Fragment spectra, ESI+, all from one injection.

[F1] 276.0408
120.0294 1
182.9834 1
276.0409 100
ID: Likely formula C10H11N3O3S ([M+Na]+, ion C10H11N3NaO3S+). This ion alone may not settle the call. Retention time: 2.9 min.
Peak formulas, by exact mass: 182.9834 = C4H4N2NaO3S+ loss of C6H7N; 276.0409 = precursor

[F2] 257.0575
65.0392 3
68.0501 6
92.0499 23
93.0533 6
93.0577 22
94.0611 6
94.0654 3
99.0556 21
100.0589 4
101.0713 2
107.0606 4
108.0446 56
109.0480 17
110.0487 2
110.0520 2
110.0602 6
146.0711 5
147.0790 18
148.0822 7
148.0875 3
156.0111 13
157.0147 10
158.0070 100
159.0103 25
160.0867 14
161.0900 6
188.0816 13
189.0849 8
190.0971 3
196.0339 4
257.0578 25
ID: Small ions: 110.0602 C6H8NO+, 108.0446 C6H6NO+, 99.0556 C4H7N2O+, 92.0499 C6H6N+. Retention time: 2.9 min.

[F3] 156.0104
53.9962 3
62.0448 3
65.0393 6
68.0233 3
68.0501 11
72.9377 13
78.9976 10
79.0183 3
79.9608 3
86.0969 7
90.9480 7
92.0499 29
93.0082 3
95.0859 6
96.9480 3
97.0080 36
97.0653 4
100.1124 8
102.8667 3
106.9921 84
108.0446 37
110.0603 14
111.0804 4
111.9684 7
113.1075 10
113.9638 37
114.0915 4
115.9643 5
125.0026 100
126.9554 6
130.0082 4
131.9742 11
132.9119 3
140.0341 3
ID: Neutral losses: C3H6 to 113.9638. Small ions: 108.0446 C6H6NO+, 92.0499 C6H6N+. Retention time: 2.9 min.

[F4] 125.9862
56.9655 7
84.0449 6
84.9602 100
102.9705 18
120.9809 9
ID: Likely calcium adduct ion: CaC3H4NO2+. Retention time: 3.0 min.

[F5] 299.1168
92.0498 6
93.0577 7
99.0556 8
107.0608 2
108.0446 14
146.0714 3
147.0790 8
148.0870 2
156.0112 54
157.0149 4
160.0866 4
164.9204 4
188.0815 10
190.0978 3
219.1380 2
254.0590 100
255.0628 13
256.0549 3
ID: Neutral losses: C2H7N to 254.0590. Small ions: 108.0446 C6H6NO+, 99.0556 C4H7N2O+, 92.0498 C6H6N+. Ranked ion formulas (unconfirmed): C12H19N4O3S+ (score 0.45, explains 76%). Retention time: 3.0 min.

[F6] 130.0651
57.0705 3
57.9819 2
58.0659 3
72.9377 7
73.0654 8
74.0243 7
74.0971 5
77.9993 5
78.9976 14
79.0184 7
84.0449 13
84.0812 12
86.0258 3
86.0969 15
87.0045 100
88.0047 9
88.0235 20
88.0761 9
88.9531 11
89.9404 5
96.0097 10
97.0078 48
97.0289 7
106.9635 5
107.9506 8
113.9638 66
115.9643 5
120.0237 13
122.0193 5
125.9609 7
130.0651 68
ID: Composition C9H8N+; not identified further. Possibly formed in the source. Some main peaks are unassigned, so the spectrum may be mixed. Retention time: 3.0 min.

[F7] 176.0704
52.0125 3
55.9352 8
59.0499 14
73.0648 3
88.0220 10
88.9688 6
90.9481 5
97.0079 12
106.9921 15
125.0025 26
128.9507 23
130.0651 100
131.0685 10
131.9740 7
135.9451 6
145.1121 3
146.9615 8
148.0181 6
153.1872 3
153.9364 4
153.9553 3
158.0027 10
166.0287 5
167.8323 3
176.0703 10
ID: Likely Indole-3-acetic acid, O=C(O)Cc1c[nH]c2ccccc12 (C10H9NO2, [M+H]+). Retention time: 3.1 min.

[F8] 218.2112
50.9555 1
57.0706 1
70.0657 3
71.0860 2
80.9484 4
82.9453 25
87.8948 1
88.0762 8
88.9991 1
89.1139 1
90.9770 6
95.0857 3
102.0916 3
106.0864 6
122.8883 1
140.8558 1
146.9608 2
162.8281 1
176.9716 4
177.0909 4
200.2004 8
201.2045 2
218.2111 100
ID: Composition C12H28NO2+; not identified further. Retention time: 3.1 min.

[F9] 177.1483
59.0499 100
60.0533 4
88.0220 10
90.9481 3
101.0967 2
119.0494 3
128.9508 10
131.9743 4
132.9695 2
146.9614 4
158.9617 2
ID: Best ion formula, uncertain: C9H21O3+. Class: Organooxygen compounds. Retention time: 3.1 min.
Peak formulas, by exact mass: 59.0499 = C3H7O+ loss of C6H14O2

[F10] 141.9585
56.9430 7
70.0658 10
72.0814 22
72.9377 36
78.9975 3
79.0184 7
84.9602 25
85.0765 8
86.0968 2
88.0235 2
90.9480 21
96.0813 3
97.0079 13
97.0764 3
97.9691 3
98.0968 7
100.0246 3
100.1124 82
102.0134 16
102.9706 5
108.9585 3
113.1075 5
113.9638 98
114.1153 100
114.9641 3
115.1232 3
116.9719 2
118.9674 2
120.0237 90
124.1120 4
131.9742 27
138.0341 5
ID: Likely iron adduct ion: FeC3H4NO2+. Retention time: 3.1 min.

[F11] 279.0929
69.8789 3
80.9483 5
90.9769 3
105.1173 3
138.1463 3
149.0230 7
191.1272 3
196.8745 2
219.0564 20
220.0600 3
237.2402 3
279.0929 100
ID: Composition C18H16OP+; not identified further. Retention time: 3.1 min.

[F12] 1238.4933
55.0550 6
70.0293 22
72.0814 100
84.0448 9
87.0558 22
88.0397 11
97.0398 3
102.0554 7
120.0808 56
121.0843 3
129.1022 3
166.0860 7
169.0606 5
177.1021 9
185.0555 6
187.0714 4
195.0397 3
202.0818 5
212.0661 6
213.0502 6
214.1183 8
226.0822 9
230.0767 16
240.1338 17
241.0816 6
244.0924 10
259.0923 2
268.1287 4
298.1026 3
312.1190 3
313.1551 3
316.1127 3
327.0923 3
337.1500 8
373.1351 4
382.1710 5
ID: Small ions: 169.0606 C7H9N2O3+, 120.0808 C8H10N+, 102.0554 C4H8NO2+, 88.0397 C3H6NO2+, 87.0558 C3H7N2O+, 84.0448 C4H6NO+. Possible markers: 120.0808 (phenylalanine immonium). Retention time: 3.1 min.

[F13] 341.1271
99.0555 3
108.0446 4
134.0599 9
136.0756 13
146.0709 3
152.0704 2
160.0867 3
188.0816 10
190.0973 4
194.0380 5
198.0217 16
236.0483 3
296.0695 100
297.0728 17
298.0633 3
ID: Neutral losses: C2H7N to 296.0695. Small ions: 136.0756 C8H10NO+. Ranked ion formulas (unconfirmed): C14H21N4O4S+ (score 0.28, explains 85%). Retention time: 3.1 min.

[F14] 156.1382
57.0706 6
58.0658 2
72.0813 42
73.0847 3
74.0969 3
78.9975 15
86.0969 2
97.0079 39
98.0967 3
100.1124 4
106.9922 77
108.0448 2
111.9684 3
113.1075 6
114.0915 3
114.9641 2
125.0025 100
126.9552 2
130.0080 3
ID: Best ion formula, uncertain: C9H18NO+. Some main peaks are unassigned, so the spectrum may be mixed. Retention time: 3.2 min.

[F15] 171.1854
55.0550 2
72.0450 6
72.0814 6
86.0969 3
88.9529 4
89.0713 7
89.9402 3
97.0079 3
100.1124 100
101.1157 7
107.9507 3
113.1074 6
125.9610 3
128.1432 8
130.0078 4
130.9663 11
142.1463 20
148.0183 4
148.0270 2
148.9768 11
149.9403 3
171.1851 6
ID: Likely formula C10H22N2 ([M+H]+, ion C10H23N2+). Retention time: 3.2 min.
Ranked candidates for C10H22N2 [M+H]+: N,N,N',N'-tetraethylethene-1,2-diamine, CCN(C=CN(CC)CC)CC (0.17); other (0.83)
Peak formulas, by exact mass: 72.0814 = C4H10N+ loss of C6H13N; 100.1124 = C6H14N+ loss of C4H9N; 113.1074 = C6H13N2+ loss of C4H10; 128.1432 = C8H18N+ loss of C2H5N; 171.1851 = precursor

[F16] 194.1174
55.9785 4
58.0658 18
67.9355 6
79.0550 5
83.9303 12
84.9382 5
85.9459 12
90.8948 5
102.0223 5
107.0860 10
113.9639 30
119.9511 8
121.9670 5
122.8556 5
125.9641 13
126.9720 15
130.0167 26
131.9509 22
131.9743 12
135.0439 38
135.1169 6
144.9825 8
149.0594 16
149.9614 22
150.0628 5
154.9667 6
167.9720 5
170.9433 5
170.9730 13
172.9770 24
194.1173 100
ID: Composition C11H16NO2+; not identified further. A better scan would help confirm this. Some main peaks are unassigned, so the spectrum may be mixed. Retention time: 3.2 min.

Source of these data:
Sample origin: Homo sapiens
MS platform: Q Exactive
Material: blood plasma
Dataset: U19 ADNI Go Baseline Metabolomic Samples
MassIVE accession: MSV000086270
